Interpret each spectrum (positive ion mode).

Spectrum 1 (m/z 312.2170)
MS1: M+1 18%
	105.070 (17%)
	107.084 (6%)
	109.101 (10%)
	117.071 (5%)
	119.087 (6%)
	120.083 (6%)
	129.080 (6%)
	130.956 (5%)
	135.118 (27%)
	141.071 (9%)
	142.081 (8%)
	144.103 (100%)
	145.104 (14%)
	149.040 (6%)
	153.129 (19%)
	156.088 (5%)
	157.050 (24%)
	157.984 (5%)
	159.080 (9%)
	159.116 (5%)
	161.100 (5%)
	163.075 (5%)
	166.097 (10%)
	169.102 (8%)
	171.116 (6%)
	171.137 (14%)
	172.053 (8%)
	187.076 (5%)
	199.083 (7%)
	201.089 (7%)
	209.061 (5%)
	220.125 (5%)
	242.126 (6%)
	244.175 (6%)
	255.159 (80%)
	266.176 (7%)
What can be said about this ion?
Tentative composition C17H30NO4+. Estimated probability 0.65. Retention time: 399 s. CE 15.
Peak assignments: m/z 266.176 C15H24NO3+; m/z 255.159 C14H23O4+; m/z 171.137 C10H19O2+; m/z 171.116 C13H15+; m/z 169.102 C13H13+; m/z 163.075 C10H11O2+; m/z 159.116 C12H15+; m/z 159.080 C11H11O+; m/z 157.050 C7H9O4+; m/z 144.103 C7H14NO2+; m/z 141.071 C11H9+; m/z 117.071 C9H9+; m/z 109.101 C8H13+; m/z 107.084 C8H11+; m/z 105.070 C8H9+

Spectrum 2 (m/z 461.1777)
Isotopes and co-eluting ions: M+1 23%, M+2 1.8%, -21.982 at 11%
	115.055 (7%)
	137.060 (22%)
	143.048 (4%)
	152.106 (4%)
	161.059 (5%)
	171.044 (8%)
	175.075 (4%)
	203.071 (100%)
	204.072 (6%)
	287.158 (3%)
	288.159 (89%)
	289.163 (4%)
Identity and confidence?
Fragments with one fitting formula: 115.055 C9H7+. Retention time: 385 s. CE 15.

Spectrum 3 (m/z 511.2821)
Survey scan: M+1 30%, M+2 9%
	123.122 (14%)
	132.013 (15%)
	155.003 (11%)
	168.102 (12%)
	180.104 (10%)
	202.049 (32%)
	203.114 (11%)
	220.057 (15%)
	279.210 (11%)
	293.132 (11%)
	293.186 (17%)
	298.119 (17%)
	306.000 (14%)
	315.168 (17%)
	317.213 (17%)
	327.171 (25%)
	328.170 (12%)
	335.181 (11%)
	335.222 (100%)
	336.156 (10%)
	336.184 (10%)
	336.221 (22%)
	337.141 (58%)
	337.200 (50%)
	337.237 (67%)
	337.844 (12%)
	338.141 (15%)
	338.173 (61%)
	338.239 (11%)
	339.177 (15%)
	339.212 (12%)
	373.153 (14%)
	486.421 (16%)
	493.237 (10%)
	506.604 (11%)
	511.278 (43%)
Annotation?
Formula candidates: C26H43N2O6S+ (score 0.11, explains 85%). Retention time: 393 s. CE 15.

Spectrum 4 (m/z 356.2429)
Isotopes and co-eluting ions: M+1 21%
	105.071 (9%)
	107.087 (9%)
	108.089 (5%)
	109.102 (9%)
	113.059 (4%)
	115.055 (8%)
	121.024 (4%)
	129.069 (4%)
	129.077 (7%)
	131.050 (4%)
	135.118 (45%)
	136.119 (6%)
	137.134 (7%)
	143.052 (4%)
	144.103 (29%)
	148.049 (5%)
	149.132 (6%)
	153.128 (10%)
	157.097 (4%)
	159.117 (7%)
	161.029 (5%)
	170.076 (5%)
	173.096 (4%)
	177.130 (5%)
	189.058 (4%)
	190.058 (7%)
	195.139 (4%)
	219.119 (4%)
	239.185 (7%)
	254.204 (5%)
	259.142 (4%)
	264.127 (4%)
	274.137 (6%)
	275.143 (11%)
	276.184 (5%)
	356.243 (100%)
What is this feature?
Tentative composition C19H34NO5+. Estimated probability 0.55. Retention time: 396 s. CE 15.
Peak assignments: m/z 356.243 C19H34NO5+ precursor; m/z 195.139 C12H19O2+; m/z 173.096 C12H13O+; m/z 159.117 C12H15+; m/z 153.128 C10H17O+; m/z 149.132 C11H17+; m/z 144.103 C7H14NO2+; m/z 137.134 C10H17+; m/z 135.118 C10H15+; m/z 131.050 C9H7O+; m/z 129.069 C10H9+; m/z 115.055 C9H7+; m/z 113.059 C6H9O2+; m/z 109.102 C8H13+; m/z 105.071 C8H9+

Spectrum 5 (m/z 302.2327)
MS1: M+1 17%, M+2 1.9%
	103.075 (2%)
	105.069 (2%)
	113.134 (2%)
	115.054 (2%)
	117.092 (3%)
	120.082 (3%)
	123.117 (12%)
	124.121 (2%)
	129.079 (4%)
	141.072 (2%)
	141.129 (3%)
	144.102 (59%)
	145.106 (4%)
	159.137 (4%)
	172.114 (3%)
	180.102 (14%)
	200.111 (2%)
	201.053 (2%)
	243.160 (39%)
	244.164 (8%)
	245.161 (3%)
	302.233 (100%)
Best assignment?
Probably CAR 9:0, C16H31NO4, as [M+H]+. Estimated probability 0.77. Retention time: 390 s. CE 15.
Peak assignments: m/z 302.233 C16H32NO4+ precursor; m/z 243.160 C13H23O4+; m/z 159.137 C9H19O2+; m/z 144.102 C7H14NO2+; m/z 123.117 C9H15+; m/z 120.082 C8H10N+; m/z 117.092 C6H13O2+; m/z 115.054 C9H7+

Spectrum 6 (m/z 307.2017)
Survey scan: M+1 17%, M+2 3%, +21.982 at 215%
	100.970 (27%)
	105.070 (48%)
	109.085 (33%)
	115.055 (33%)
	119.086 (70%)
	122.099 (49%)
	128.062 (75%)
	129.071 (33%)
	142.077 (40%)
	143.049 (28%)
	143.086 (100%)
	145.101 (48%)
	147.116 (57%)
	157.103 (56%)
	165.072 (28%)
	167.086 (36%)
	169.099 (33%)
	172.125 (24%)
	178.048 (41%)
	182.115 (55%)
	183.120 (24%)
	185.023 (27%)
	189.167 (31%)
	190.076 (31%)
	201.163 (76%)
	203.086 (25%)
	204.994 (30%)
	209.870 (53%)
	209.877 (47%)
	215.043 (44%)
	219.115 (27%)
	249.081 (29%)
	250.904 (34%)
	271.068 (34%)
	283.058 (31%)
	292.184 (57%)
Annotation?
Fragments with one fitting formula: 145.101 C11H13+, 143.086 C11H11+, 119.086 C9H11+, 115.055 C9H7+, 105.070 C8H9+. Formula candidates: C17H27N2O3+ (score 0.28, explains 52%); C15H32O4P+ (score 0.12, explains 52%). Retention time: 400 s. CE 15.

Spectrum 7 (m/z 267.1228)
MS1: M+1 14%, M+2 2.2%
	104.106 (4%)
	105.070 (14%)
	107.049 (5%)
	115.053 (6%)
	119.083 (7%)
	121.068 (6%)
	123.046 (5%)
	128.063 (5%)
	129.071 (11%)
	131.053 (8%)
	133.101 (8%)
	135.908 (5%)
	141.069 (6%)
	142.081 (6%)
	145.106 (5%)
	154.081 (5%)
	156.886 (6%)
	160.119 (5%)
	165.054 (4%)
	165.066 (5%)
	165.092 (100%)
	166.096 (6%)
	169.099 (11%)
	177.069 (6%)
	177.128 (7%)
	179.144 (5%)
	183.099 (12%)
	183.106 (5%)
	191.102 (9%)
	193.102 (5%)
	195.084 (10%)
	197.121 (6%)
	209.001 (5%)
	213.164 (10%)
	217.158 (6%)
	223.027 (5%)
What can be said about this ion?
Tentative composition C14H19O5+. Estimated probability 0.68. Retention time: 387 s. CE 15.
Peak assignments: m/z 179.144 C12H19O+; m/z 177.128 C12H17O+; m/z 177.069 C14H9+; m/z 165.092 C10H13O2+; m/z 165.054 C9H9O3+; m/z 133.101 C10H13+; m/z 129.071 C10H9+; m/z 115.053 C9H7+; m/z 107.049 C7H7O+; m/z 105.070 C8H9+

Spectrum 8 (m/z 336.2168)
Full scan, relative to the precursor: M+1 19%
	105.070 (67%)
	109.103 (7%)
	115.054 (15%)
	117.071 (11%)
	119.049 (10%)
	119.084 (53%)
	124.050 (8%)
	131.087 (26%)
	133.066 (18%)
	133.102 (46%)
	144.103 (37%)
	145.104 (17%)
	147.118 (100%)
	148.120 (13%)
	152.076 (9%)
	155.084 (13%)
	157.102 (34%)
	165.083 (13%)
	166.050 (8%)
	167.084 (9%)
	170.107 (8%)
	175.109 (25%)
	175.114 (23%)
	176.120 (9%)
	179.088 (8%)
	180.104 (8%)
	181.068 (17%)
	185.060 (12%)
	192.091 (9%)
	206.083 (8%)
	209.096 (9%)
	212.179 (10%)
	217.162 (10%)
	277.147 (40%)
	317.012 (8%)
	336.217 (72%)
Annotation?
Likely formula C19H29NO4 ([M+H]+, ion C19H30NO4+). Estimated probability 0.73. Retention time: 387 s. CE 15.
Peak assignments: m/z 336.217 C19H30NO4+ precursor; m/z 206.083 C11H12NO3+; m/z 167.084 C13H11+; m/z 166.050 C8H8NO3+; m/z 157.102 C12H13+; m/z 155.084 C12H11+; m/z 147.118 C11H15+; m/z 144.103 C7H14NO2+; m/z 133.102 C10H13+; m/z 133.066 C9H9O+; m/z 131.087 C10H11+; m/z 119.049 C8H7O+; m/z 117.071 C9H9+; m/z 115.054 C9H7+; m/z 105.070 C8H9+

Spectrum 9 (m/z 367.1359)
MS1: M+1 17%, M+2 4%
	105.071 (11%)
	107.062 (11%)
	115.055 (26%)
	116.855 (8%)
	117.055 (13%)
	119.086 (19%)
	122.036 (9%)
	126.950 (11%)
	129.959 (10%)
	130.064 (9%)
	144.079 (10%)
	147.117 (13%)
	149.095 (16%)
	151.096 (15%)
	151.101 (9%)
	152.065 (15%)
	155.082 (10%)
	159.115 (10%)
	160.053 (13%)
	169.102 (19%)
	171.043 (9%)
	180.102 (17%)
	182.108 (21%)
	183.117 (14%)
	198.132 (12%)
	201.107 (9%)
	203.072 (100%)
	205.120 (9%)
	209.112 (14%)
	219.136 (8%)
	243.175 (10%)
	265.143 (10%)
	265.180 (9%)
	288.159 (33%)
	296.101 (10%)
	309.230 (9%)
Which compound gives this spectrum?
Fragments with one fitting formula: 169.102 C13H13+, 147.117 C11H15+, 119.086 C9H11+, 117.055 C5H9O3+, 115.055 C9H7+, 105.071 C8H9+. Retention time: 390 s. CE 15.

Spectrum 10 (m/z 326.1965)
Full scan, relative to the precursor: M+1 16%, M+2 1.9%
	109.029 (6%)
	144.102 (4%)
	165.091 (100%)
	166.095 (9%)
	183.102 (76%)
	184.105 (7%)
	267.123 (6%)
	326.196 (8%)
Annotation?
Tentative composition C17H28NO5+. Estimated probability 0.88. Retention time: 386 s. CE 15.
Peak assignments: m/z 326.196 C17H28NO5+ precursor; m/z 267.123 C14H19O5+; m/z 183.102 C10H15O3+; m/z 165.091 C10H13O2+; m/z 144.102 C7H14NO2+; m/z 109.029 C6H5O2+

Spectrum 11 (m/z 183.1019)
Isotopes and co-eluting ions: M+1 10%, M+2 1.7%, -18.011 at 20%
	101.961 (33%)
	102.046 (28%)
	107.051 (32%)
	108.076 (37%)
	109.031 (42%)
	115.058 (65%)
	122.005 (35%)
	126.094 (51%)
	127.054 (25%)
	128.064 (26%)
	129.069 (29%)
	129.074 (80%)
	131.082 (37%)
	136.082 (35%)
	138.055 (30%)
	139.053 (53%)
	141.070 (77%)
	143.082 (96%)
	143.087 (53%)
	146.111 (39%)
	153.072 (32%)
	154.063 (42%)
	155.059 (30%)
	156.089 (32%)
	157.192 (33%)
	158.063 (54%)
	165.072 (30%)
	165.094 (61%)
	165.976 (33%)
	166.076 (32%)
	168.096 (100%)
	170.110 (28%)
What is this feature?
Tentative composition C10H15O3+. This scan alone may not settle the call. Some main peaks are unassigned, so the spectrum may be mixed. Retention time: 388 s. CE 15.

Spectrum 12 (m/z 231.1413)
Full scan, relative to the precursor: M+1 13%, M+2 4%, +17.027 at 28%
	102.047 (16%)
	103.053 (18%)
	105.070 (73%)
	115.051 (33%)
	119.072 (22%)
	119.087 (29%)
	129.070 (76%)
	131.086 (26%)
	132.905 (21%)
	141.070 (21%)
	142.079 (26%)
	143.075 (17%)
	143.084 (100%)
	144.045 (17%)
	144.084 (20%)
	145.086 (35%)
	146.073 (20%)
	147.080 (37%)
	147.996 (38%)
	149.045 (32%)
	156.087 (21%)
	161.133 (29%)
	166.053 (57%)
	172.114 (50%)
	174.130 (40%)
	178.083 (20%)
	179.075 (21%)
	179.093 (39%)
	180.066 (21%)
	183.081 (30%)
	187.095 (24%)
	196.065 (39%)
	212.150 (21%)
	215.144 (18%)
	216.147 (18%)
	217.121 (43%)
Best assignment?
No annotation. Retention time: 396 s. CE 15.

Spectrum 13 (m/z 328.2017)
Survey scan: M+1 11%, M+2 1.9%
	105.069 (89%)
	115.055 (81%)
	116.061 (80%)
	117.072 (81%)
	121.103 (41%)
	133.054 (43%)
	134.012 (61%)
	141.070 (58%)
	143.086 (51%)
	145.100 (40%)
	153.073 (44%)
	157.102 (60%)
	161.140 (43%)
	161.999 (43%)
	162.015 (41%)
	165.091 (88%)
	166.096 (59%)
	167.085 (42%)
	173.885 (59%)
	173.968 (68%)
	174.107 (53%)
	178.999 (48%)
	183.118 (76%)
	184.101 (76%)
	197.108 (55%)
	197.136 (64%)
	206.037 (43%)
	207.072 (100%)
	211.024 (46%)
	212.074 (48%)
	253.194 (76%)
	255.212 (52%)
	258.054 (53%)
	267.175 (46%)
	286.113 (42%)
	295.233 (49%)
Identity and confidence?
Tentative composition C17H28NO5+. The selected precursor is its M+2 isotope peak. Retention time: 388 s. CE 15.

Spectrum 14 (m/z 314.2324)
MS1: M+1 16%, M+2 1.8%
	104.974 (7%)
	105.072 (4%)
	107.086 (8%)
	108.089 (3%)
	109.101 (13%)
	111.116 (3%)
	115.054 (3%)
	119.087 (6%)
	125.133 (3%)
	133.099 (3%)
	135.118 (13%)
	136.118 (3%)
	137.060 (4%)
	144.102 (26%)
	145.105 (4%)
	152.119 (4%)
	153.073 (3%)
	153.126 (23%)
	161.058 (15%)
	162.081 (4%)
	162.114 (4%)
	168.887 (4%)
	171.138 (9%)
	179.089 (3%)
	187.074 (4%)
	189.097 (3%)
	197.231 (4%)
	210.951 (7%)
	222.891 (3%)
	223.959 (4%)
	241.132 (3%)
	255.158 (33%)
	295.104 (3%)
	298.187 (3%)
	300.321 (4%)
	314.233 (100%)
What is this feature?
Tentative composition C17H32NO4+. Estimated probability 0.77. Retention time: 395 s. CE 15.
Peak assignments: m/z 314.233 C17H32NO4+ precursor; m/z 255.158 C14H23O4+; m/z 171.138 C10H19O2+; m/z 161.058 C10H9O2+; m/z 153.126 C10H17O+; m/z 144.102 C7H14NO2+; m/z 137.060 C8H9O2+; m/z 135.118 C10H15+; m/z 125.133 C9H17+; m/z 119.087 C9H11+; m/z 115.054 C9H7+; m/z 111.116 C8H15+; m/z 109.101 C8H13+; m/z 107.086 C8H11+

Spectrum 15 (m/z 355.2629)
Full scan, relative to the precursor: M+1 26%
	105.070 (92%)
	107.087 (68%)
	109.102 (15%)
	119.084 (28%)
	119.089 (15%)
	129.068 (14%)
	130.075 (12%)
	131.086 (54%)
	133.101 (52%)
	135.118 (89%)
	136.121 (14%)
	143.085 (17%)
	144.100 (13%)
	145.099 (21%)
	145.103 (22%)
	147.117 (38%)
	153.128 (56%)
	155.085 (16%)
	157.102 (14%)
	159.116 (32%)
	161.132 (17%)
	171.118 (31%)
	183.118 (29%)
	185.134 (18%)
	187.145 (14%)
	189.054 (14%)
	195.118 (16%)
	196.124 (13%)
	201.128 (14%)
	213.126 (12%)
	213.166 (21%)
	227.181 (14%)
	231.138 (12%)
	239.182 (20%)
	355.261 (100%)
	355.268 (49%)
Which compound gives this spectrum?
Tentative composition C24H35O2+. May be an in-source fragment. Estimated probability 0.89. Retention time: 399 s. CE 15.
Peak assignments: m/z 355.261 C24H35O2+ precursor; m/z 239.182 C18H23+; m/z 231.138 C15H19O2+; m/z 227.181 C17H23+; m/z 213.126 C15H17O+; m/z 201.128 C14H17O+; m/z 195.118 C15H15+; m/z 185.134 C14H17+; m/z 183.118 C14H15+; m/z 171.118 C13H15+; m/z 161.132 C12H17+; m/z 159.116 C12H15+; m/z 157.102 C12H13+; m/z 155.085 C12H11+; m/z 153.128 C10H17O+; m/z 147.117 C11H15+; m/z 143.085 C11H11+; m/z 135.118 C10H15+; m/z 133.101 C10H13+; m/z 131.086 C10H11+; m/z 109.102 C8H13+; m/z 107.087 C8H11+; m/z 105.070 C8H9+

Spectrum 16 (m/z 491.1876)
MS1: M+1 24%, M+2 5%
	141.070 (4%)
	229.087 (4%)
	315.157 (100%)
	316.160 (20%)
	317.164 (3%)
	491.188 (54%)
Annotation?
Tentative composition C23H32NaO10+. This scan alone may not settle the call. Estimated probability 0.83. Retention time: 395 s. CE 15.
Peak assignments: m/z 491.188 C23H32NaO10+ precursor; m/z 315.157 C17H24NaO4+; m/z 141.070 C11H9+

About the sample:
Acquired on: Waters SYNAPT G2-S
